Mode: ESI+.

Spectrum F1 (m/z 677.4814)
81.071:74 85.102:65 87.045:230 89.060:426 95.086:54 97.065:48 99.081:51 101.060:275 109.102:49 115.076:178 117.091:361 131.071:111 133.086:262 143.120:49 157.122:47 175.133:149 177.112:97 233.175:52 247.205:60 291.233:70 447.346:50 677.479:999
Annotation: Ion formula probably C34H70NaO11+. Another ion of the same compound would help confirm this. tR 5.8 min.
Peaks:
- m/z 81.071 C6H9+
- m/z 85.102 C6H13+
- m/z 87.045 C4H7O2+
- m/z 89.060 C4H9O2+
- m/z 95.086 C7H11+
- m/z 97.065 C6H9O+
- m/z 99.081 C6H11O+
- m/z 101.060 C5H9O2+
- m/z 109.102 C8H13+
- m/z 115.076 C6H11O2+
- m/z 117.091 C6H13O2+
- m/z 131.071 C6H11O3+
- m/z 157.122 C9H17O2+
- m/z 175.133 C9H19O3+
- m/z 177.112 C8H17O4+
- m/z 233.175 C12H25O4+
- m/z 247.205 C17H27O+
- m/z 291.233 C19H31O2+
- m/z 677.479 C34H70NaO11+ (precursor)

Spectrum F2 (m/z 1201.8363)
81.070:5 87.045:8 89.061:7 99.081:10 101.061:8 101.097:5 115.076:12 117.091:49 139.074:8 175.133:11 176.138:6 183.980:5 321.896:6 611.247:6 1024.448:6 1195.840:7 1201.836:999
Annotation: C60H122NaO21+; most likely C60H122O21 as [M+Na]+. No structure assigned. Another ion of the same compound would help confirm this. tR 5.8 min.
Peaks:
- m/z 81.070 C6H9+
- m/z 87.045 C4H7O2+
- m/z 89.061 C4H9O2+
- m/z 99.081 C6H11O+
- m/z 101.061 C5H9O2+
- m/z 101.097 C6H13O+
- m/z 115.076 C6H11O2+
- m/z 117.091 C6H13O2+
- m/z 139.074 C6H12NaO2+
- m/z 175.133 C9H19O3+
- m/z 1201.836 C60H122NaO21+ (precursor)

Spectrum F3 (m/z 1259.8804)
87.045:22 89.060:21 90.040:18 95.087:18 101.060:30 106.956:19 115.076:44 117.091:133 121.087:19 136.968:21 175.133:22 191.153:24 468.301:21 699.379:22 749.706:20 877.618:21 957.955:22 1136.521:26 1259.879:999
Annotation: Likely CC(O)COC(C)COC(C)COC(C)COC(C)COC(C)COC(C)COC(C)COC(C)COC(C)COC(C)COC(C)COC(C)COC(C)COC(C)COC(C)COC(C)COC(C)COC(C)COC(C)COC(C)CO (C63H128O22, [M+Na]+). Another ion of the same compound would help confirm this. tR 5.9 min.
Peaks:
- m/z 87.045 C4H7O2+
- m/z 89.060 C4H9O2+ from *COC(C)CO
- m/z 101.060 C5H9O2+
- m/z 115.076 C6H11O2+
- m/z 117.091 C6H13O2+
- m/z 121.087 C5H13O3+
- m/z 175.133 C9H19O3+
- m/z 1259.879 C63H128NaO22+ (precursor)

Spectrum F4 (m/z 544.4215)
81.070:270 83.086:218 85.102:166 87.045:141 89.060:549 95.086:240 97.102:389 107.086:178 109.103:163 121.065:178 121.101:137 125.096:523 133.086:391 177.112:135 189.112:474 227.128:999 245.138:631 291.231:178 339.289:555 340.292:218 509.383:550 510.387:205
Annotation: Ion formula probably C30H58NO7+. tR 5.9 min.
Peaks:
- m/z 81.070 C6H9+
- m/z 83.086 C6H11+
- m/z 85.102 C6H13+
- m/z 87.045 C4H7O2+
- m/z 95.086 C7H11+
- m/z 97.102 C7H13+
- m/z 107.086 C8H11+
- m/z 121.065 C8H9O+
- m/z 121.101 C9H13+
- m/z 125.096 C8H13O+
- m/z 189.112 C9H17O4+
- m/z 227.128 C12H19O4+
- m/z 245.138 C12H21O5+
- m/z 291.231 C19H31O2+
- m/z 339.289 C21H39O3+
- m/z 509.383 C30H53O6+ loss of H2O + NH3

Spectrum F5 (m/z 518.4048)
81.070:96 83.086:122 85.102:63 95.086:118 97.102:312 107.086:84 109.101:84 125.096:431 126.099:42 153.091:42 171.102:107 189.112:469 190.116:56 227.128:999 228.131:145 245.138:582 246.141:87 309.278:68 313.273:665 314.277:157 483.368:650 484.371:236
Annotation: Ion formula probably C28H56NO7+. tR 5.9 min.
Peaks:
- m/z 81.070 C6H9+
- m/z 83.086 C6H11+
- m/z 85.102 C6H13+
- m/z 95.086 C7H11+
- m/z 97.102 C7H13+
- m/z 107.086 C8H11+
- m/z 109.101 C8H13+
- m/z 125.096 C8H13O+
- m/z 153.091 C9H13O2+
- m/z 171.102 C9H15O3+
- m/z 189.112 C9H17O4+
- m/z 227.128 C12H19O4+
- m/z 245.138 C12H21O5+
- m/z 309.278 C20H37O2+
- m/z 313.273 C19H37O3+
- m/z 483.368 C28H51O6+ loss of H2O + NH3

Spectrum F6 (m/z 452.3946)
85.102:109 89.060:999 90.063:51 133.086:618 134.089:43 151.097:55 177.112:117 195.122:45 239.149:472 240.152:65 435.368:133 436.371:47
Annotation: [M+NH4]+ of C24H50O6; probably CCCCCCCCCCCCCCOCCOCCOCCOCCOCCO or a near isomer. Likely class: Organooxygen compounds. tR 5.8 min.
Possible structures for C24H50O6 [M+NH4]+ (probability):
- CCCCCCCCCCCCCCOCCOCCOCCOCCOCCO 0.73
- not listed 0.27
Peaks:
- m/z 85.102 C6H13+
- m/z 151.097 C6H15O4+
- m/z 195.122 C8H19O5+
- m/z 239.149 C10H23O6+
- m/z 435.368 C24H51O6+ loss of NH3

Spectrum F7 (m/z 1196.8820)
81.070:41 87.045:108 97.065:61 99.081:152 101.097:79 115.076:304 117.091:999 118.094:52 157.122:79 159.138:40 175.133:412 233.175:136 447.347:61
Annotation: C60H126NO21+; most likely C60H122O21 as [M+NH4]+. No structure assigned. tR 5.8 min.
Possible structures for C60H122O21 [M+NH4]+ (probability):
- CC(O)COC(C)COC(C)COC(C)COC(C)COC(C)COC(C)COC(C)COC(C)COC(C)COC(C)COC(C)COC(C)COC(C)COC(C)COC(C)COC(C)COC(C)COC(C)COC(C)CO 0.48
- not listed 0.52
Peaks:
- m/z 81.070 C6H9+
- m/z 87.045 C4H7O2+
- m/z 97.065 C6H9O+
- m/z 99.081 C6H11O+
- m/z 101.097 C6H13O+
- m/z 115.076 C6H11O2+
- m/z 117.091 C6H13O2+
- m/z 157.122 C9H17O2+
- m/z 159.138 C9H19O2+
- m/z 175.133 C9H19O3+
- m/z 233.175 C12H25O4+
- m/z 447.347 C28H47O4+

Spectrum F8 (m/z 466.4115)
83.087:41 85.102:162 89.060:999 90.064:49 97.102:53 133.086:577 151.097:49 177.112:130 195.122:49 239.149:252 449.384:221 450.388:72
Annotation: [M+NH4]+ of C25H52O6; a weak lead is CCCCCCCCCCCCCCCOCCOCCOCCOCCOCCO or something close to it. Likely class: Organooxygen compounds. tR 5.9 min.
Possible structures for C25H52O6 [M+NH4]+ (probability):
- CCCCCCCCCCCCCCCOCCOCCOCCOCCOCCO 0.54
- not listed 0.46
Peaks:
- m/z 85.102 C6H13+
- m/z 97.102 C7H13+
- m/z 151.097 C6H15O4+
- m/z 195.122 C8H19O5+
- m/z 239.149 C10H23O6+
- m/z 449.384 C25H53O6+ loss of NH3

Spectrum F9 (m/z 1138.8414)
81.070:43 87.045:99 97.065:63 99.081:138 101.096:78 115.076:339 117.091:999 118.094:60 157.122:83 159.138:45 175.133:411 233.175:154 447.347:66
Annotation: Tentatively CC(O)COC(C)COC(C)COC(C)COC(C)COC(C)COC(C)COC(C)COC(C)COC(C)COC(C)COC(C)COC(C)COC(C)COC(C)COC(C)COC(C)COC(C)COC(C)CO (C57H116O20, [M+NH4]+). tR 5.7 min.
Possible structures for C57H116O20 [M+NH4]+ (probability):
- CC(O)COC(C)COC(C)COC(C)COC(C)COC(C)COC(C)COC(C)COC(C)COC(C)COC(C)COC(C)COC(C)COC(C)COC(C)COC(C)COC(C)COC(C)COC(C)CO 0.62
- not listed 0.38
Peaks:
- m/z 81.070 C6H9+
- m/z 87.045 C4H7O2+
- m/z 97.065 C6H9O+
- m/z 99.081 C6H11O+
- m/z 101.096 C6H13O+
- m/z 115.076 C6H11O2+
- m/z 117.091 C6H13O2+
- m/z 157.122 C9H17O2+
- m/z 159.138 C9H19O2+
- m/z 175.133 C9H19O3+
- m/z 233.175 C12H25O4+
- m/z 447.347 C28H47O4+

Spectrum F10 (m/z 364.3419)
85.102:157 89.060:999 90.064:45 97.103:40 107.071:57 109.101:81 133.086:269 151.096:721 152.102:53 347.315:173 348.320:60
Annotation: [M+NH4]+ of C20H42O4; a weak lead is 2-[2-(2-tetradecoxyethoxy)ethoxy]ethanol, CCCCCCCCCCCCCCOCCOCCOCCO or something close to it. Likely class: Organooxygen compounds. tR 6.0 min.
Possible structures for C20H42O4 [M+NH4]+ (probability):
- 2-[2-(2-tetradecoxyethoxy)ethoxy]ethanol, CCCCCCCCCCCCCCOCCOCCOCCO 0.61
- not listed 0.39
Peaks:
- m/z 85.102 C6H13+
- m/z 107.071 C4H11O3+
- m/z 109.101 C8H13+
- m/z 151.096 C6H15O4+
- m/z 347.315 C20H43O4+ loss of NH3

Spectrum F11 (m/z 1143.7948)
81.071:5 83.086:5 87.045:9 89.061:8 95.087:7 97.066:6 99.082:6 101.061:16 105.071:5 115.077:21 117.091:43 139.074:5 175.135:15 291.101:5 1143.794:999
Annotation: Tentatively CC(O)COC(C)COC(C)COC(C)COC(C)COC(C)COC(C)COC(C)COC(C)COC(C)COC(C)COC(C)COC(C)COC(C)COC(C)COC(C)COC(C)COC(C)COC(C)CO (C57H116O20, [M+Na]+). Another ion of the same compound would help confirm this. tR 5.7 min.
Peaks:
- m/z 83.086 C6H11+
- m/z 89.061 C4H9O2+
- m/z 97.066 C6H9O+
- m/z 99.082 C6H11O+
- m/z 101.061 C5H9O2+
- m/z 117.091 C6H13O2+
- m/z 139.074 C6H12NaO2+
- m/z 291.101 C19H15O3+
- m/z 1143.794 C57H116NaO20+ (precursor)

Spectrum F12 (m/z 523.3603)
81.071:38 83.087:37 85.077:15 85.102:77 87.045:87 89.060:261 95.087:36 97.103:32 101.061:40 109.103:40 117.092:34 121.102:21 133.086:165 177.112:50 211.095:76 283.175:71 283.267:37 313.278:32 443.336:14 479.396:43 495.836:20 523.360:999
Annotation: Ion formula probably C28H52NaO7+. tR 5.9 min.
Peaks:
- m/z 85.102 C6H13+
- m/z 87.045 C4H7O2+
- m/z 121.102 C9H13+
- m/z 211.095 C9H16NaO4+
- m/z 283.175 C12H27O7+
- m/z 523.360 C28H52NaO7+ (precursor)

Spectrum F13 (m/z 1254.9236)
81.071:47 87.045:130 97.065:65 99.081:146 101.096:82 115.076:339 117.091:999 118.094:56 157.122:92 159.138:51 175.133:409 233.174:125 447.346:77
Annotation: Likely CC(O)COC(C)COC(C)COC(C)COC(C)COC(C)COC(C)COC(C)COC(C)COC(C)COC(C)COC(C)COC(C)COC(C)COC(C)COC(C)COC(C)COC(C)COC(C)COC(C)COC(C)CO (C63H128O22, [M+NH4]+). tR 5.9 min.
Possible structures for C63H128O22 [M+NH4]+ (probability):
- CC(O)COC(C)COC(C)COC(C)COC(C)COC(C)COC(C)COC(C)COC(C)COC(C)COC(C)COC(C)COC(C)COC(C)COC(C)COC(C)COC(C)COC(C)COC(C)COC(C)COC(C)CO 0.76
- not listed 0.24
Peaks:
- m/z 81.071 C6H9+
- m/z 87.045 C4H7O2+
- m/z 97.065 C6H9O+
- m/z 99.081 C6H11O+
- m/z 101.096 C6H13O+
- m/z 115.076 C6H11O2+
- m/z 117.091 C6H13O2+
- m/z 157.122 C9H17O2+
- m/z 159.138 C9H19O2+
- m/z 175.133 C9H19O3+
- m/z 233.174 C12H25O4+
- m/z 447.346 C28H47O4+

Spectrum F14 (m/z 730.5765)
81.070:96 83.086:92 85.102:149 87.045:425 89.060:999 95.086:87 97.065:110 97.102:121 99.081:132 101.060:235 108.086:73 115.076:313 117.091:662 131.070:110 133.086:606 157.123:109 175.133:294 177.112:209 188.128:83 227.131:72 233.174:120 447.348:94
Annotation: Small ions: 157.123 C9H17O2+, 131.070 C6H11O3+, 117.091 C6H13O2+, 115.076 C6H11O2+, 101.060 C5H9O2+, 99.081 C6H11O+, 97.102 C7H13+, 97.065 C6H9O+, 95.086 C7H11+, 89.060 C4H9O2+, 87.045 C4H7O2+, 85.102 C6H13+, 83.086 C6H11+, 81.070 C6H9+. Commonly read as 89.060 (polyethylene glycol unit), though other structures fit. No confident formula. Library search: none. tR 5.9 min.

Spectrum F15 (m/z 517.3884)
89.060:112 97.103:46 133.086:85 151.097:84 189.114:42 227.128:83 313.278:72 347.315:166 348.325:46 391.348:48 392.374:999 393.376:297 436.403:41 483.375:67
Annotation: Small ions: 89.060 C4H9O2+. No confident formula. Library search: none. tR 6.0 min.

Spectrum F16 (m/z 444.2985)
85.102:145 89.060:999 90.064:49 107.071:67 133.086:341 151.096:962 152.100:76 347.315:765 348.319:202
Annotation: [M+NH4]+ of C20H42O7S; probably 2-[2-(2-tetradecoxyethoxy)ethoxy]ethyl hydrogen sulfate, CCCCCCCCCCCCCCOCCOCCOCCOS(=O)(=O)O or a near isomer. Likely class: Organic sulfuric acids and derivatives. tR 5.9 min.
Possible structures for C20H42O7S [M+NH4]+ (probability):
- 2-[2-(2-tetradecoxyethoxy)ethoxy]ethyl hydrogen sulfate, CCCCCCCCCCCCCCOCCOCCOCCOS(=O)(=O)O 0.72
- not listed 0.28
Peaks:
- m/z 85.102 C6H13+
- m/z 89.060 C4H9O2+
- m/z 107.071 C4H11O3+
- m/z 151.096 C6H15O4+
- m/z 347.315 C20H43O4+ loss of H3NO3S

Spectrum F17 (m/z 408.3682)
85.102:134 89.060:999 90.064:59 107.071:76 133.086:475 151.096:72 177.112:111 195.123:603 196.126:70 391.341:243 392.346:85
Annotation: [M+NH4]+ of C22H46O5; a weak lead is 2-[2-[2-(2-tetradecoxyethoxy)ethoxy]ethoxy]ethanol, CCCCCCCCCCCCCCOCCOCCOCCOCCO or something close to it. Likely class: Organooxygen compounds. tR 5.8 min.
Possible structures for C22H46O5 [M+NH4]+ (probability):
- 2-[2-[2-(2-tetradecoxyethoxy)ethoxy]ethoxy]ethanol, CCCCCCCCCCCCCCOCCOCCOCCOCCO 0.69
- not listed 0.31
Peaks:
- m/z 85.102 C6H13+
- m/z 107.071 C4H11O3+
- m/z 151.096 C6H15O4+
- m/z 195.123 C8H19O5+
- m/z 391.341 C22H47O5+ loss of NH3

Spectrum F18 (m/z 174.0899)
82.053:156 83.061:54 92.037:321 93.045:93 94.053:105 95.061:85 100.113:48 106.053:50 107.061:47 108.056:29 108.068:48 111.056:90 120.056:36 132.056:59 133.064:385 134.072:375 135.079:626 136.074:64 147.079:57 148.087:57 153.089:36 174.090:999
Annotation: Small ions: 132.056 C7H6N3+, 120.056 C6H6N3+, 107.061 C6H7N2+, 95.061 C5H7N2+. No confident formula. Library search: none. tR 5.9 min.

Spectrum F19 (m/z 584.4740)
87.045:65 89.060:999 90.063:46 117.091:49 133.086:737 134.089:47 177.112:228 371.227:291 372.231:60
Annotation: [M+NH4]+ of C30H62O9; a weak lead is CCCCCCCCCCCCCCOCCOCCOCCOCCOCCOCCOCCOCCO or something close to it. Likely class: Organooxygen compounds. tR 5.7 min.
Possible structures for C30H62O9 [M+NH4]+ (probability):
- CCCCCCCCCCCCCCOCCOCCOCCOCCOCCOCCOCCOCCO 0.63
- not listed 0.37
Peaks:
- m/z 87.045 C4H7O2+
- m/z 89.060 C4H9O2+
- m/z 117.091 C6H13O2+
- m/z 177.112 C8H17O4+
- m/z 371.227 C16H35O9+

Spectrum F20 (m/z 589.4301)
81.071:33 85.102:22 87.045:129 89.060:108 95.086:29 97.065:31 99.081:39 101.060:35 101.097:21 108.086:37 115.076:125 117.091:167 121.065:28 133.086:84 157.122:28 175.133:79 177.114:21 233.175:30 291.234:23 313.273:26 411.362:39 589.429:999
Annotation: Ion formula probably C30H62NaO9+. Another ion of the same compound would help confirm this. tR 5.8 min.
Peaks:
- m/z 81.071 C6H9+
- m/z 85.102 C6H13+
- m/z 87.045 C4H7O2+
- m/z 89.060 C4H9O2+
- m/z 95.086 C7H11+
- m/z 97.065 C6H9O+
- m/z 99.081 C6H11O+
- m/z 101.060 C5H9O2+
- m/z 101.097 C6H13O+
- m/z 115.076 C6H11O2+
- m/z 117.091 C6H13O2+
- m/z 121.065 C8H9O+
- m/z 157.122 C9H17O2+
- m/z 175.133 C9H19O3+
- m/z 233.175 C12H25O4+
- m/z 313.273 C19H37O3+
- m/z 589.429 C30H62NaO9+ (precursor)

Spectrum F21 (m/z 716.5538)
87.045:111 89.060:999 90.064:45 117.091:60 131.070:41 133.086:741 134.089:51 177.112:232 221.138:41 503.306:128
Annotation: [M+NH4]+ of C36H74O12; a weak lead is CCCCCCCCCCCCCCOCCOCCOCCOCCOCCOCCOCCOCCOCCOCCOCCO or something close to it. Likely class: Organooxygen compounds. tR 5.7 min.
Possible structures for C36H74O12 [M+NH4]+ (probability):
- CCCCCCCCCCCCCCOCCOCCOCCOCCOCCOCCOCCOCCOCCOCCOCCO 0.67
- not listed 0.33
Peaks:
- m/z 87.045 C4H7O2+
- m/z 89.060 C4H9O2+
- m/z 117.091 C6H13O2+
- m/z 131.070 C6H11O3+
- m/z 177.112 C8H17O4+
- m/z 221.138 C10H21O5+
- m/z 503.306 C22H47O12+

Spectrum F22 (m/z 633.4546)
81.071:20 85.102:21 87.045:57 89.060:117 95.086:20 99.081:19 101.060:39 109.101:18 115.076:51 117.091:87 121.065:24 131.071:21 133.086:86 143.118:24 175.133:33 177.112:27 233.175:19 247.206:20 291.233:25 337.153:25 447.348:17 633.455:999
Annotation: C32H66NaO10+; most likely C32H66O10 as [M+Na]+. No structure assigned. Likely class: Organooxygen compounds. Another ion of the same compound would help confirm this. tR 5.7 min.
Peaks:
- m/z 81.071 C6H9+
- m/z 85.102 C6H13+
- m/z 87.045 C4H7O2+
- m/z 89.060 C4H9O2+
- m/z 95.086 C7H11+
- m/z 99.081 C6H11O+
- m/z 101.060 C5H9O2+
- m/z 109.101 C8H13+
- m/z 115.076 C6H11O2+
- m/z 117.091 C6H13O2+
- m/z 121.065 C8H9O+
- m/z 131.071 C6H11O3+
- m/z 175.133 C9H19O3+
- m/z 177.112 C8H17O4+
- m/z 233.175 C12H25O4+
- m/z 247.206 C17H27O+
- m/z 291.233 C19H31O2+
- m/z 633.455 C32H66NaO10+ (precursor)

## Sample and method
Organism or sample type: Homo sapiens
Mass spectrometer: Q Exactive
Study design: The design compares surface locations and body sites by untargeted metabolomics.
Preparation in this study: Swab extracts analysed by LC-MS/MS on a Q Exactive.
Sample: material: skin swab; area: right
Dataset: MS Human habitat Group 3
Tags: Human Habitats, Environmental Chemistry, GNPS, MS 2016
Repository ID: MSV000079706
